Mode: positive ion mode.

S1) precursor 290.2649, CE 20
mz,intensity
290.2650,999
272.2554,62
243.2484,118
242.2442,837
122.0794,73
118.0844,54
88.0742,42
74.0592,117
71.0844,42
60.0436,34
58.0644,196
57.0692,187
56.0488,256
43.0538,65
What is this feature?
Ion C16H36NO3+, likely [M+H]+ of C16H35NO3; structure open. Class: Organonitrogen compounds. (p = 0.89). Retention time: 10.3 min.
Peaks:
- 290.2650: C16H36NO3+ precursor
- 272.2554: C16H34NO2+ loss of H2O
- 242.2442: C15H32NO+ loss of CH4O2
- 122.0794: C4H12NO3+
- 118.0844: C5H12NO2+
- 88.0742: C4H10NO+
- 74.0592: C3H8NO+
- 71.0844: C5H11+
- 60.0436: C2H6NO+
- 58.0644: C3H8N+
- 57.0692: C4H9+
- 56.0488: C3H6N+
- 43.0538: C3H7+
Ranked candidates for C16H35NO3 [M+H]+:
- N,N-bis(2-hydroxyethyl)dodecan-1-amine oxide, CCCCCCCCCCCC[N+]([O-])(CCO)CCO (0.49)
- something else (0.51)

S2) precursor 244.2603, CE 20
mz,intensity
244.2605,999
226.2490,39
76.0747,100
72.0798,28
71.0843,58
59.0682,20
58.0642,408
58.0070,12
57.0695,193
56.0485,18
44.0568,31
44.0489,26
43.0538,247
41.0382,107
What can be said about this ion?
Ion C15H34NO+, likely [M+H]+ of C15H33NO; structure open. Class: Organonitrogen compounds. This scan alone may not settle the call. (p = 0.86). Retention time: 10.3 min.
Peaks:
- 244.2605: C15H34NO+ precursor
- 76.0747: C3H10NO+
- 72.0798: C4H10N+
- 71.0843: C5H11+
- 58.0642: C3H8N+
- 57.0695: C4H9+
- 56.0485: C3H6N+
- 44.0489: C2H6N+
- 43.0538: C3H7+
- 41.0382: C3H5+
Ranked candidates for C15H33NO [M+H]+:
- 2-[dodecyl(methyl)amino]ethanol, CCCCCCCCCCCCN(C)CCO (0.15)
- something else (0.85)

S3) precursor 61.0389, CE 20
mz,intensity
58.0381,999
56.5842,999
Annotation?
Best ion formula, uncertain: CH5N2O+. This scan alone may not settle the call. Some main peaks are unassigned, so the spectrum may be mixed. Retention time: 10.3 min.

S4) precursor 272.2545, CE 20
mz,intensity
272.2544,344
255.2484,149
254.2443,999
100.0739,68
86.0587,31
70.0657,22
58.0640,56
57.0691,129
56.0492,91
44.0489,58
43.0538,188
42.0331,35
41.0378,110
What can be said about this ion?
Best ion formula, uncertain: C16H34NO2+. (p = 0.53). Retention time: 10.3 min.
Peaks:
- 272.2544: C16H34NO2+ precursor
- 254.2443: C16H32NO+ loss of H2O
- 100.0739: C5H10NO+
- 58.0640: C3H8N+
- 57.0691: C4H9+
- 56.0492: C3H6N+
- 44.0489: C2H6N+
- 43.0538: C3H7+
- 41.0378: C3H5+

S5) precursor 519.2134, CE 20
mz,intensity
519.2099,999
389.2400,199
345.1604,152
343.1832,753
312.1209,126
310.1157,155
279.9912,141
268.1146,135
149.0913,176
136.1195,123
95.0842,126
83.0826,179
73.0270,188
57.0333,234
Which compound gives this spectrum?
Neutral losses: C6H8O6 to 343.1832. Small ions: 73.0270 C3H5O2+, 57.0333 C3H5O+. Retention time: 10.3 min.

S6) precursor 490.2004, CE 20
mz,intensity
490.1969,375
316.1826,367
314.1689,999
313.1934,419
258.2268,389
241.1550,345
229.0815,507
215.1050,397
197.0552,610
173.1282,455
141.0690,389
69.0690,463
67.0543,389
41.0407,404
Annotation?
Neutral losses: C6H8O6 to 314.1689. Small ions: 69.0690 C5H9+. Candidate ion formulas, none certain: C20H32N3O11+, score 0.12. Retention time: 10.3 min.

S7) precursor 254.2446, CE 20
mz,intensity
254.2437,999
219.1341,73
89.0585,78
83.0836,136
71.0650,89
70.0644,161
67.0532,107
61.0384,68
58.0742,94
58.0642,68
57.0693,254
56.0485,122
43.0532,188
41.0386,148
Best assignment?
Best ion formula, uncertain: C16H32NO+. (p = 0.60). Retention time: 10.3 min.
Peaks:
- 254.2437: C16H32NO+ precursor
- 83.0836: C6H11+
- 70.0644: C4H8N+
- 67.0532: C5H7+
- 58.0642: C3H8N+
- 57.0693: C4H9+
- 56.0485: C3H6N+
- 43.0532: C3H7+
- 41.0386: C3H5+

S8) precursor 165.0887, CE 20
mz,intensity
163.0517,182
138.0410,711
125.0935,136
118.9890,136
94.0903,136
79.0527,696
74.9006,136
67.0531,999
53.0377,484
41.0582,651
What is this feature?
Best ion formula, uncertain: C10H13O2+. This scan alone may not settle the call. (p = 0.82). Retention time: 10.3 min.
Peaks:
- 79.0527: C6H7+ loss of C4H6O2
- 67.0531: C5H7+ loss of C5H6O2
- 53.0377: C4H5+

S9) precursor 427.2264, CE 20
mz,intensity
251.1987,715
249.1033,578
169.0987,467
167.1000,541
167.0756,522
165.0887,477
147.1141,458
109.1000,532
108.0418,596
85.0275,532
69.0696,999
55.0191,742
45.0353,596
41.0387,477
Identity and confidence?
Best ion formula, uncertain: C22H35O8+. This scan alone may not settle the call. (p = 0.88). Retention time: 10.3 min.
Peaks:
- 251.1987: C16H27O2+
- 169.0987: C13H13+
- 165.0887: C10H13O2+
- 109.1000: C8H13+
- 85.0275: C4H5O2+
- 69.0696: C5H9+
- 55.0191: C3H3O+
- 41.0387: C3H5+

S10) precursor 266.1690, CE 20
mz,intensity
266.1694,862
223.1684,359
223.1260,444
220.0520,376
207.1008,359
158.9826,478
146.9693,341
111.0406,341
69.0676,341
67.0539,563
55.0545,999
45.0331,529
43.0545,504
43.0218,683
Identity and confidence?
Small ions: 55.0545 C4H7+, 45.0331 C2H5O+, 43.0545 C3H7+. Retention time: 10.4 min.

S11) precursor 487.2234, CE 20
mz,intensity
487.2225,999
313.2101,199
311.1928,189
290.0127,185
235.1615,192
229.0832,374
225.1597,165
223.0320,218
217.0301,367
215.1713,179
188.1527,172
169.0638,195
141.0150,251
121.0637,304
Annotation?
Best ion formula, uncertain: C25H36NaO8+. This scan alone may not settle the call. (p = 0.82). Retention time: 10.4 min.
Peaks:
- 487.2225: C25H36NaO8+ precursor
- 313.2101: C19H30NaO2+
- 217.0301: C6H10NaO7+
- 169.0638: C12H9O+
- 141.0150: C4H6NaO4+
- 121.0637: C8H9O+

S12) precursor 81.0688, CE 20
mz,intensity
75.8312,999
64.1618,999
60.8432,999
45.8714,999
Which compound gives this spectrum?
Best ion formula, uncertain: C6H9+. This scan alone may not settle the call. Some main peaks are unassigned, so the spectrum may be mixed. Retention time: 10.4 min.

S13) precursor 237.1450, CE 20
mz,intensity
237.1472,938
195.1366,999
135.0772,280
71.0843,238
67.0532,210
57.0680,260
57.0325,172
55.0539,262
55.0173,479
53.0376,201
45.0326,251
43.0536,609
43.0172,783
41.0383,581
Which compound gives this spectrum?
Ion C14H21O3+, likely [M+H]+ of C14H20O3; structure open. (p = 0.76). Retention time: 10.4 min.
Peaks:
- 237.1472: C14H21O3+ precursor
- 195.1366: C12H19O2+ loss of C2H2O
- 71.0843: C5H11+
- 67.0532: C5H7+
- 57.0680: C4H9+
- 57.0325: C3H5O+
- 55.0539: C4H7+
- 55.0173: C3H3O+
- 53.0376: C4H5+
- 45.0326: C2H5O+
- 43.0536: C3H7+
- 43.0172: C2H3O+
- 41.0383: C3H5+

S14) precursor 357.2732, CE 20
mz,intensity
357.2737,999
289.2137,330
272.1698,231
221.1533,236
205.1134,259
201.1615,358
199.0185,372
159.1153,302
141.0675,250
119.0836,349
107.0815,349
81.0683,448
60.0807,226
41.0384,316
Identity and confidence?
Best ion formula, uncertain: C24H37O2+. This scan alone may not settle the call. (p = 0.79). Retention time: 10.4 min.
Peaks:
- 357.2737: C24H37O2+ precursor
- 289.2137: C19H29O2+ loss of C5H8
- 221.1533: C14H21O2+
- 201.1615: C15H21+
- 159.1153: C12H15+
- 141.0675: C11H9+
- 119.0836: C9H11+
- 81.0683: C6H9+
- 41.0384: C3H5+

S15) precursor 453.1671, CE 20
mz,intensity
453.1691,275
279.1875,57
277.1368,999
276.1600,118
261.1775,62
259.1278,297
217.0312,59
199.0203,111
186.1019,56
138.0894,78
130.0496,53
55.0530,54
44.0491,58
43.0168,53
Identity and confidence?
Best ion formula, uncertain: C20H30NaO10+. This scan alone may not settle the call. (p = 0.80). Retention time: 10.4 min.
Peaks:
- 453.1691: C20H30NaO10+ precursor
- 277.1368: C14H22NaO4+
- 259.1278: C14H20NaO3+
- 55.0530: C4H7+
- 43.0168: C2H3O+

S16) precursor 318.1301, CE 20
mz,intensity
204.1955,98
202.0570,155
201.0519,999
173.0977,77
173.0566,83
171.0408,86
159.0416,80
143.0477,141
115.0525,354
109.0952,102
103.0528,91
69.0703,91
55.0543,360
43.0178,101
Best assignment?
Best ion formula, uncertain: C17H20NO5+. (p = 0.63). Retention time: 10.4 min.
Peaks:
- 201.0519: C12H9O3+
- 159.0416: C10H7O2+
- 143.0477: C10H7O+
- 115.0525: C9H7+
- 103.0528: C8H7+
- 69.0703: C5H9+
- 55.0543: C4H7+
- 43.0178: C2H3O+

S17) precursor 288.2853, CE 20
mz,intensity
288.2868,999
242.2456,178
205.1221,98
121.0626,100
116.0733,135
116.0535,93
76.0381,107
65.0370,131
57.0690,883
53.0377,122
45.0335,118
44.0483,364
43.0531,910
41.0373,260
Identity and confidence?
Best ion formula, uncertain: C17H38NO2+. This scan alone may not settle the call. (p = 0.83). Retention time: 10.4 min.
Peaks:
- 288.2868: C17H38NO2+ precursor
- 242.2456: C15H32NO+ loss of C2H6O
- 76.0381: C2H6NO2+
- 65.0370: C5H5+
- 57.0690: C4H9+
- 53.0377: C4H5+
- 45.0335: C2H5O+
- 44.0483: C2H6N+
- 43.0531: C3H7+
- 41.0373: C3H5+
Ranked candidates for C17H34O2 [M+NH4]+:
- FA 17:0, CCCCCCCCCCCCCCCCC(=O)O (0.06)
- Methyl hexadecanoate, CCCCCCCCCCCCCCCC(=O)OC (0.05)
- something else (0.89)

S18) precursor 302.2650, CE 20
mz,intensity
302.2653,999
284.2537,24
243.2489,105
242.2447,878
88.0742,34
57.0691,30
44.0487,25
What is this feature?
[M+H]+ of C17H35NO3; a weak lead is 3-[dodecyl(2-hydroxyethyl)amino]propanoic acid, CCCCCCCCCCCCN(CCO)CCC(=O)O or something close to it. (p = 0.64). Retention time: 10.4 min.
Peaks:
- 302.2653: C17H36NO3+ precursor
- 242.2447: C15H32NO+ loss of C2H4O2
Ranked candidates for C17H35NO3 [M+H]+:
- 3-[dodecyl(2-hydroxyethyl)amino]propanoic acid, CCCCCCCCCCCCN(CCO)CCC(=O)O (0.64)
- something else (0.36)

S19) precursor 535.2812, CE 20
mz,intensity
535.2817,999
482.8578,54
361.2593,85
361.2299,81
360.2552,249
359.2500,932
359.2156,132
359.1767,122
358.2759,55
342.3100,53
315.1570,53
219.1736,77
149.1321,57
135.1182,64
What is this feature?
Best ion formula, uncertain: C27H44NaO9+. This scan alone may not settle the call. (p = 0.87). Retention time: 10.4 min.
Peaks:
- 535.2817: C27H44NaO9+ precursor
- 361.2299: C20H34NaO4+
- 359.2500: C21H36NaO3+
- 315.1570: C17H24NaO4+
- 219.1736: C15H23O+
- 149.1321: C11H17+

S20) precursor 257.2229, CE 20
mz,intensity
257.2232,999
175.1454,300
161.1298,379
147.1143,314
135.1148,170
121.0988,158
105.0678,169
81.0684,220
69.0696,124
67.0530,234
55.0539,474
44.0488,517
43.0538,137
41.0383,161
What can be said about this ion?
Best ion formula, uncertain: C19H29+. (p = 0.79). Retention time: 10.4 min.
Peaks:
- 257.2232: C19H29+ precursor
- 175.1454: C13H19+ loss of C6H10
- 161.1298: C12H17+ loss of C7H12
- 147.1143: C11H15+
- 135.1148: C10H15+
- 121.0988: C9H13+
- 105.0678: C8H9+
- 81.0684: C6H9+
- 69.0696: C5H9+
- 67.0530: C5H7+
- 55.0539: C4H7+
- 43.0538: C3H7+
- 41.0383: C3H5+

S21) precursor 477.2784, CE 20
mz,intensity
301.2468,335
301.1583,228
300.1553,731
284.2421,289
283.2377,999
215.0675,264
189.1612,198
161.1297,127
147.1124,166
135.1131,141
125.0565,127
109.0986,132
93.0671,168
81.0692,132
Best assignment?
Neutral losses: C6H8O6 to 301.2468. Retention time: 10.4 min.

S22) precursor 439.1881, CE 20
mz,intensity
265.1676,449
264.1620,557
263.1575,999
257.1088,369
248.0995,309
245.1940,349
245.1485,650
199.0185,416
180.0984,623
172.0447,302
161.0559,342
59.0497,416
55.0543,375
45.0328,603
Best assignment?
Neutral losses: C6H8O6 to 263.1575. Small ions: 59.0497 C3H7O+, 55.0543 C4H7+, 45.0328 C2H5O+. Retention time: 10.4 min.

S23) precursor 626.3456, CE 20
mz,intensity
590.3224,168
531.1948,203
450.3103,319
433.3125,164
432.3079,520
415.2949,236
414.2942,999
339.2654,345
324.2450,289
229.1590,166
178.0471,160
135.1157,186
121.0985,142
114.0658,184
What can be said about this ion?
Best ion formula, uncertain: C32H52NO11+. (p = 0.58). Retention time: 10.4 min.
Peaks:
- 590.3224: C32H48NO9+ loss of 2 H2O
- 432.3079: C26H42NO4+
- 339.2654: C24H35O+
- 229.1590: C16H21O+
- 178.0471: C9H8NO3+
- 135.1157: C10H15+
Ranked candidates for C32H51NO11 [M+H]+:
- Glycochenodeoxycholic acid 3-glucuronide, CC(CCC(=O)NCC(=O)O)C1CCC2C3C(O)CC4CC(OC5OC(C(=O)O)C(O)C(O)C5O)CCC4(C)C3CCC12C (0.20)
- something else (0.80)

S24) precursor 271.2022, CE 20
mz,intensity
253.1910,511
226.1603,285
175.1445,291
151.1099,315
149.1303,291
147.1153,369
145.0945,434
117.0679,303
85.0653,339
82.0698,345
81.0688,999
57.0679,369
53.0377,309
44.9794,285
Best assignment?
Best ion formula, uncertain: C19H27O+. This scan alone may not settle the call. Some main peaks are unassigned, so the spectrum may be mixed. Retention time: 10.5 min.

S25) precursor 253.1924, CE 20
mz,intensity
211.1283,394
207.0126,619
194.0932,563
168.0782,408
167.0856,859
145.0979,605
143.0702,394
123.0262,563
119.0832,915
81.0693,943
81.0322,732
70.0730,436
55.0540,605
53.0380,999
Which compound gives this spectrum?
Small ions: 55.0540 C4H7+. Candidate ion formulas, none certain: C19H25+, score 0.40. Retention time: 10.5 min.

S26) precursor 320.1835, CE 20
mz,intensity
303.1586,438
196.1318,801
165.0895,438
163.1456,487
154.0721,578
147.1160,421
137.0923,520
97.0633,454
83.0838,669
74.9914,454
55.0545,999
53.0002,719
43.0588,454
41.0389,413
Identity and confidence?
Best ion formula, uncertain: C18H26NO4+. (p = 0.58). Retention time: 10.5 min.
Peaks:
- 303.1586: C18H23O4+ loss of NH3
- 196.1318: C11H18NO2+
- 165.0895: C10H13O2+
- 163.1456: C12H19+
- 147.1160: C11H15+
- 97.0633: C6H9O+
- 83.0838: C6H11+
- 55.0545: C4H7+
- 53.0002: C3HO+
- 41.0389: C3H5+

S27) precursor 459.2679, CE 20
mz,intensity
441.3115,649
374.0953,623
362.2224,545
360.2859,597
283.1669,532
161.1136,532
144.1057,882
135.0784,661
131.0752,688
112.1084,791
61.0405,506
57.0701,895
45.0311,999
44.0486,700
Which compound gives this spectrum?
Small ions: 57.0701 C4H9+, 44.0486 C2H6N+. Retention time: 10.5 min.

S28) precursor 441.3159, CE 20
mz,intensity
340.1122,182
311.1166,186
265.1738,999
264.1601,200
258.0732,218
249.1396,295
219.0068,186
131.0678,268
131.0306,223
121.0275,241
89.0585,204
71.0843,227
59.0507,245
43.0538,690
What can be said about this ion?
Small ions: 89.0585 C4H9O2+, 71.0843 C5H11+, 59.0507 C3H7O+, 43.0538 C3H7+. The spectrum may be mixed. Retention time: 10.5 min.

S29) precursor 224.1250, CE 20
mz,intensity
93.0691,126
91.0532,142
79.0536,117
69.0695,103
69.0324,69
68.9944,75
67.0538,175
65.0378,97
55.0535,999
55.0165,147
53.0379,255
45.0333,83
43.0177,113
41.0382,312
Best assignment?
Ion formula C12H18NO3+; adduct and structure open. This scan alone may not settle the call. (p = 0.94). Retention time: 10.5 min.
Peaks:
- 93.0691: C7H9+
- 91.0532: C7H7+
- 79.0536: C6H7+
- 69.0695: C5H9+
- 69.0324: C4H5O+
- 67.0538: C5H7+
- 65.0378: C5H5+
- 55.0535: C4H7+
- 55.0165: C3H3O+
- 53.0379: C4H5+
- 45.0333: C2H5O+
- 43.0177: C2H3O+
- 41.0382: C3H5+

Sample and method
Organism: Homo sapiens
MS platform: Bruker TIMS tof MS
Preparation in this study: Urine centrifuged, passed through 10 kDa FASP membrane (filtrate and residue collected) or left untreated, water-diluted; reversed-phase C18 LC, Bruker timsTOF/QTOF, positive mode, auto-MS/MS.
Material: urine
Extract: FASP filtrate
Sample: chromatography: Reversed phase; Bruker Intensity Solo 1.8 C18-2 (2.1 × 100 mm 1.8 μm 90 Å); sample source: Urine
Study: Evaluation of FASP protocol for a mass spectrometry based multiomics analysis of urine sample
